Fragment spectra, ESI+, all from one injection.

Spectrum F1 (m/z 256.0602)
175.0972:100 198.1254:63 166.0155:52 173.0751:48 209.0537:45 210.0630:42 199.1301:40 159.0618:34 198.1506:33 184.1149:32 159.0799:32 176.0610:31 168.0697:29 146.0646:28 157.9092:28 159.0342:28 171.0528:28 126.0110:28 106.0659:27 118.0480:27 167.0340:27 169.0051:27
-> Tentatively Imidacloprid, O=[N+]([O-])N=C1NCCN1Cc1ccc(Cl)nc1 (C9H10ClN5O2, [M+H]+). Much of the strong signal is not assigned to this ion. Retention time: 191 s.

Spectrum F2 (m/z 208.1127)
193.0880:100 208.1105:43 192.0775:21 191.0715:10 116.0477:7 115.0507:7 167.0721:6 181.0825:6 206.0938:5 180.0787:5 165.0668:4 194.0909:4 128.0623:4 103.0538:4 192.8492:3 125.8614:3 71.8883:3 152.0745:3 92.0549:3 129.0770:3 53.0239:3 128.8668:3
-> Tentative composition C15H14N+. A better scan would help confirm this. Retention time: 214 s.
Fragment ions: 208.1105 = precursor; 180.0787 = C13H10N+ loss of C2H4; 116.0477 = C8H6N+ loss of C7H8

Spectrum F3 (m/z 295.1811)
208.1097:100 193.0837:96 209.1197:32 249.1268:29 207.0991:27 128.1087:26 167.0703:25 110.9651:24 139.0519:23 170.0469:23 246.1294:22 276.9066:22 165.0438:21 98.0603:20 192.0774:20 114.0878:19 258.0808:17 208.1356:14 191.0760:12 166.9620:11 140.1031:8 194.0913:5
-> Likely formula C19H22N2O ([M+H]+, ion C19H23N2O+). Much of the strong signal is not assigned to this ion. Retention time: 221 s.

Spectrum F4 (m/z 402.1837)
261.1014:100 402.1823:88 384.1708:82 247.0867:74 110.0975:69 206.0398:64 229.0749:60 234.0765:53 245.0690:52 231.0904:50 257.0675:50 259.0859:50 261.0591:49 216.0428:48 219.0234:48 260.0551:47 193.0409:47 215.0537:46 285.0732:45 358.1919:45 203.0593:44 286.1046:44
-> Likely moxifloxacin, COc1c(N2CC3CCCNC3C2)c(F)cc2c(=O)c(C(=O)O)cn(C3CC3)c12 (C21H24FN3O4, [M+H]+). Likely class: Quinolines and derivatives. Retention time: 208 s.
Fragment ions: 402.1823 = precursor; 384.1708 = C21H23FN3O3+ loss of H2O; 358.1919 = C20H25FN3O2+ loss of CO2; 261.1014 = C14H14FN2O2+; 259.0859 = C14H12FN2O2+; 247.0867 = C13H12FN2O2+; 245.0690 = C13H10FN2O2+; 234.0765 = C12H12NO4+; 231.0904 = C13H12FN2O+; 229.0749 = C13H10FN2O+; 110.0975 = C7H12N+
Structure candidates for C21H24FN3O4 [M+H]+, most likely first: moxifloxacin, COc1c(N2CC3CCCNC3C2)c(F)cc2c(=O)c(C(=O)O)cn(C3CC3)c12, p=77%; COc1cc2c(=O)c(C(=O)O)cn(C3CC3)c2c(F)c1N1CC2CCCNC2C1, p=9%; other, p=14%

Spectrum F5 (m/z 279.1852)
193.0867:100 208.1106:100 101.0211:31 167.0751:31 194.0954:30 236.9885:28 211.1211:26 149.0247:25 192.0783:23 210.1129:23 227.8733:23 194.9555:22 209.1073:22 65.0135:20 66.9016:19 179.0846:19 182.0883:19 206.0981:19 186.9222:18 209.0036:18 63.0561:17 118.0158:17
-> Tentatively triprolidine, Cc1ccc(C(=CCN2CCCC2)c2ccccn2)cc1 (C19H22N2, [M+H]+). Retention time: 175 s.
Fragment ions: 211.1211 = C14H15N2+ loss of C5H8; 209.1073 = C14H13N2+ loss of C5H10; 208.1106 = C15H14N+ loss of C4H9N; 206.0981 = C15H12N+ loss of C4H11N; 194.0954 = C14H12N+ loss of C5H11N; 192.0783 = C14H10N+ loss of C5H13N; 179.0846 = C14H11+; 65.0135 = C3HN2+
Structure candidates for C19H22N2 [M+H]+, most likely first: triprolidine, Cc1ccc(C(=CCN2CCCC2)c2ccccn2)cc1, p=61%; other, p=39%

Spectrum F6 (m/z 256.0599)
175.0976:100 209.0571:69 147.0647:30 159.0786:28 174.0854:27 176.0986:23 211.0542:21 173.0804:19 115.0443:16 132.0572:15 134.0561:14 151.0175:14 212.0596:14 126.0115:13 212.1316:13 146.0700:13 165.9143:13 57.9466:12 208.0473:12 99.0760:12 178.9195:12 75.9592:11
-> Tentatively Imidacloprid, O=[N+]([O-])N=C1NCCN1Cc1ccc(Cl)nc1 (C9H10ClN5O2, [M+H]+). Retention time: 208 s.
Fragment ions: 175.0976 = C9H11N4+ loss of ClNO2; 173.0804 = C9H9N4+ loss of H2ClNO2; 147.0647 = C7H7N4+; 146.0700 = C8H8N3+; 132.0572 = C6H11ClN+; 126.0115 = C6H5ClN+
Structure candidates for C9H10ClN5O2 [M+H]+, most likely first: Imidacloprid, O=[N+]([O-])N=C1NCCN1Cc1ccc(Cl)nc1, p=61%; N=C1N(Cc2ccc(Cl)nc2)CCN1[N+](=O)[O-], p=4%; other, p=35%

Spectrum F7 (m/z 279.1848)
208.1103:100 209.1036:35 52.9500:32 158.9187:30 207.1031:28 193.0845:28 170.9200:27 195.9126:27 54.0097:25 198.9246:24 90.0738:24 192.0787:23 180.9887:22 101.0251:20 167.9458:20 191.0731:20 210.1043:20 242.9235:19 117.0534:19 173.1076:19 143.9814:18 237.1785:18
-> Tentatively triprolidine, Cc1ccc(C(=CCN2CCCC2)c2ccccn2)cc1 (C19H22N2, [M+H]+). Much of the strong signal is not assigned to this ion. Retention time: 174 s.

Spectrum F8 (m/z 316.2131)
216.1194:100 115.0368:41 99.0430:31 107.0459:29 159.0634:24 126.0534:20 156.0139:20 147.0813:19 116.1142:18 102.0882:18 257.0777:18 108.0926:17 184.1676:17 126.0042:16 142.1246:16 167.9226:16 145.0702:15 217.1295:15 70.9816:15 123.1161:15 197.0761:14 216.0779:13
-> Likely formula C16H29NO5 ([M+H]+, ion C16H30NO5+). Much of the strong signal is not assigned to this ion. Retention time: 174 s.

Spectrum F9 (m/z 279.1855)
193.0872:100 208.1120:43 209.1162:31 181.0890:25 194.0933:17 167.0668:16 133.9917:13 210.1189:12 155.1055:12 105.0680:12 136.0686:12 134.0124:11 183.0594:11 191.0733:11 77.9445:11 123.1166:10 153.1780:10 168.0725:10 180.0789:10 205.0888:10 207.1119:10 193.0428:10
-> Tentatively triprolidine, Cc1ccc(C(=CCN2CCCC2)c2ccccn2)cc1 (C19H22N2, [M+H]+). Retention time: 187 s.
Fragment ions: 208.1120 = C15H14N+ loss of C4H9N; 180.0789 = C13H10N+ loss of C6H13N; 123.1166 = C9H15+; 105.0680 = C8H9+
Structure candidates for C19H22N2 [M+H]+, most likely first: triprolidine, Cc1ccc(C(=CCN2CCCC2)c2ccccn2)cc1, p=61%; other, p=39%

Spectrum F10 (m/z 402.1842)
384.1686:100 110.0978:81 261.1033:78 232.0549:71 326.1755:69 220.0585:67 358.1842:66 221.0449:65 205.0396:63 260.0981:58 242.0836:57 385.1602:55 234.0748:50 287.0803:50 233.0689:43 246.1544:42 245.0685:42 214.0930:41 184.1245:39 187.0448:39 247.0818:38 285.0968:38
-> Tentatively moxifloxacin, COc1c(N2CC3CCCNC3C2)c(F)cc2c(=O)c(C(=O)O)cn(C3CC3)c12 (C21H24FN3O4, [M+H]+). Likely class: Quinolines and derivatives. Retention time: 207 s.
Fragment ions: 384.1686 = C21H23FN3O3+ loss of H2O; 287.0803 = C15H12FN2O3+; 261.1033 = C14H14FN2O2+; 242.0836 = C11H13FNO4+; 234.0748 = C12H12NO4+; 233.0689 = C12H10FN2O2+; 220.0585 = C11H10NO4+; 184.1245 = C9H15FN3+; 110.0978 = C7H12N+
Structure candidates for C21H24FN3O4 [M+H]+, most likely first: moxifloxacin, COc1c(N2CC3CCCNC3C2)c(F)cc2c(=O)c(C(=O)O)cn(C3CC3)c12, p=61%; COc1cc2c(=O)c(C(=O)O)cn(C3CC3)c2c(F)c1N1CC2CCCNC2C1, p=5%; other, p=34%

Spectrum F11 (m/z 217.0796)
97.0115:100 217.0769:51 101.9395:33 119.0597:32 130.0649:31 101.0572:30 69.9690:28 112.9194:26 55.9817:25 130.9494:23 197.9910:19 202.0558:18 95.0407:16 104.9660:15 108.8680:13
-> Tentative composition C12H13N2S+. May be an in-source fragment. Retention time: 200 s.

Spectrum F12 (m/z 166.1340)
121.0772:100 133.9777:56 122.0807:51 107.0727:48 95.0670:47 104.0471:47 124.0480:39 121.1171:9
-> Likely formula C9H15N3 ([M+H]+, ion C9H16N3+). Much of the strong signal is not assigned to this ion. Retention time: 193 s.

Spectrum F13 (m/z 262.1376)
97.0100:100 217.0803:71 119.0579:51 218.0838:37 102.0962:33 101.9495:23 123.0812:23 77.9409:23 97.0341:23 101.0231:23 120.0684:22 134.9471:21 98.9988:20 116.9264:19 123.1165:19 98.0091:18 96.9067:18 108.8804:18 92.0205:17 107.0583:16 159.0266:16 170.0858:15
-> Tentatively Methapyrilene, CN(C)CCN(Cc1cccs1)c1ccccn1 (C14H19N3S, [M+H]+). Much of the strong signal is not assigned to this ion. Retention time: 193 s.

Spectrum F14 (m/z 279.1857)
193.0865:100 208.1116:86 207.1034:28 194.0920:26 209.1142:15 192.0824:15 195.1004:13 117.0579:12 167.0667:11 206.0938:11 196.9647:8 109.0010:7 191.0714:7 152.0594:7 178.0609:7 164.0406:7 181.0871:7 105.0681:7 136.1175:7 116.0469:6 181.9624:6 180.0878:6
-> Tentatively triprolidine, Cc1ccc(C(=CCN2CCCC2)c2ccccn2)cc1 or a related isomer (C19H22N2, [M+H]+). Retention time: 204 s.
Fragment ions: 208.1116 = C15H14N+ loss of C4H9N; 206.0938 = C15H12N+ loss of C4H11N; 192.0824 = C14H10N+ loss of C5H13N; 105.0681 = C8H9+

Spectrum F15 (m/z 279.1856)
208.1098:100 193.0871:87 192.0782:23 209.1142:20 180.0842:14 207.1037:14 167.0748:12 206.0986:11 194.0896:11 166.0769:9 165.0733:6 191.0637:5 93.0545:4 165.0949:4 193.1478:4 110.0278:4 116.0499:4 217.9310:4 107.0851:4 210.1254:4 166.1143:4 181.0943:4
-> Tentatively triprolidine, Cc1ccc(C(=CCN2CCCC2)c2ccccn2)cc1 or a related isomer (C19H22N2, [M+H]+). Retention time: 210 s.
Fragment ions: 208.1098 = C15H14N+ loss of C4H9N; 192.0782 = C14H10N+ loss of C5H13N

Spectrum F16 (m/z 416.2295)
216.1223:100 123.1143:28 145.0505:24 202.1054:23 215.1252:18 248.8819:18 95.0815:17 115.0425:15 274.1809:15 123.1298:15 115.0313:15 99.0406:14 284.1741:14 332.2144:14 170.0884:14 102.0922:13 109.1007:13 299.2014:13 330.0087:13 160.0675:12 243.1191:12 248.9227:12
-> Likely formula C20H33NO8 ([M+H]+, ion C20H34NO8+). A better scan would help confirm this. Retention time: 190 s.
Fragment ions: 274.1809 = C17H24NO2+; 243.1191 = C12H19O5+; 216.1223 = C10H18NO4+; 215.1252 = C11H19O4+; 202.1054 = C9H16NO4+; 145.0505 = C6H9O4+; 109.1007 = C8H13+; 102.0922 = C5H12NO+
Structure candidates for C20H33NO8 [M+H]+, most likely first: COC(=O)CCC(=O)OCCN1C(C)(C)CC(OC(=O)CCC(=O)O)CC1(C)C (in silico), p=16%; other, p=84%

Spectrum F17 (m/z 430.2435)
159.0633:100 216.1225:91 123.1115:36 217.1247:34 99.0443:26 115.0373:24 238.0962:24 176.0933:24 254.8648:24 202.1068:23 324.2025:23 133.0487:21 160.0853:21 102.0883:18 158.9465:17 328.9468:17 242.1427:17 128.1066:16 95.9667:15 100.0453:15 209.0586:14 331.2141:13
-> Tentative composition C21H36NO8+. Retention time: 206 s.
Fragment ions: 324.2025 = C14H30NO7+; 216.1225 = C10H18NO4+; 209.0586 = C14H9O2+; 202.1068 = C9H16NO4+; 159.0633 = C7H11O4+; 133.0487 = C5H9O4+; 128.1066 = C7H14NO+; 115.0373 = C5H7O3+; 99.0443 = C5H7O2+

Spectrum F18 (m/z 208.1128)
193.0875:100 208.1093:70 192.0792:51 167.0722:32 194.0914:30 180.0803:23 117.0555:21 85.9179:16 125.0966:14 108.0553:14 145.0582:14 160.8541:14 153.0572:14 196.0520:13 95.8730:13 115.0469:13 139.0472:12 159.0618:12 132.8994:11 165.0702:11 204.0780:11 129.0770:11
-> Tentative composition C15H14N+. May be an in-source fragment. Retention time: 212 s.
Fragment ions: 208.1093 = precursor; 192.0792 = C14H10N+ loss of CH4; 180.0803 = C13H10N+ loss of C2H4; 165.0702 = C13H9+ loss of C2H5N

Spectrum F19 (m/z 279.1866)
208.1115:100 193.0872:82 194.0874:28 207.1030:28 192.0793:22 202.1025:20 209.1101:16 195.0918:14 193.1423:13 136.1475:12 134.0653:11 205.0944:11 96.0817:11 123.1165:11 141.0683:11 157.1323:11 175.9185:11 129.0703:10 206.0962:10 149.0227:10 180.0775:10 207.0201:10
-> Tentatively triprolidine, Cc1ccc(C(=CCN2CCCC2)c2ccccn2)cc1 (C19H22N2, [M+H]+). Retention time: 188 s.
Fragment ions: 208.1115 = C15H14N+ loss of C4H9N; 206.0962 = C15H12N+ loss of C4H11N; 192.0793 = C14H10N+ loss of C5H13N; 141.0683 = C11H9+; 129.0703 = C10H9+; 123.1165 = C9H15+; 96.0817 = C6H10N+
Structure candidates for C19H22N2 [M+H]+, most likely first: triprolidine, Cc1ccc(C(=CCN2CCCC2)c2ccccn2)cc1, p=61%; other, p=39%

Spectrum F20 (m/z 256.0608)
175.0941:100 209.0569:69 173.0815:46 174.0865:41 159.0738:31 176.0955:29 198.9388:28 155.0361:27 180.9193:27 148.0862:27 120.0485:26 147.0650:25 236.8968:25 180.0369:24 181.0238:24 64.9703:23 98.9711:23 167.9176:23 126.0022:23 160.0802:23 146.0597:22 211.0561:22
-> Ion formula C9H11ClN5O2+; adduct and structure open. Much of the strong signal is not assigned to this ion. Retention time: 188 s.

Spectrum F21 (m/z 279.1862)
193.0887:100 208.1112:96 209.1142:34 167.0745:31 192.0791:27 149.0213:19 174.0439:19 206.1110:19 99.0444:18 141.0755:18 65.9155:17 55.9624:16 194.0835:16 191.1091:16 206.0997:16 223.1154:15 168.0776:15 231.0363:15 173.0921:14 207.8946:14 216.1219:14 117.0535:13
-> Tentatively triprolidine, Cc1ccc(C(=CCN2CCCC2)c2ccccn2)cc1 (C19H22N2, [M+H]+). Much of the strong signal is not assigned to this ion. Retention time: 186 s.

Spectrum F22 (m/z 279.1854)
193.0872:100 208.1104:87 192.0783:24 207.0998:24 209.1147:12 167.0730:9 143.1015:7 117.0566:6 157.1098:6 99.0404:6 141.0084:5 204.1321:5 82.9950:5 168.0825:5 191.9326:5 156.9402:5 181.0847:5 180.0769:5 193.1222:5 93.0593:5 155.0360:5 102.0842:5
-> Tentatively triprolidine, Cc1ccc(C(=CCN2CCCC2)c2ccccn2)cc1 (C19H22N2, [M+H]+). Retention time: 207 s.
Fragment ions: 208.1104 = C15H14N+ loss of C4H9N; 192.0783 = C14H10N+ loss of C5H13N
Structure candidates for C19H22N2 [M+H]+, most likely first: triprolidine, Cc1ccc(C(=CCN2CCCC2)c2ccccn2)cc1, p=61%; other, p=39%

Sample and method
Instrument: maXis
Run type: standard
Extract: methanol
Dose: 10 µM
Title: NIH Pharmacologically Active Library
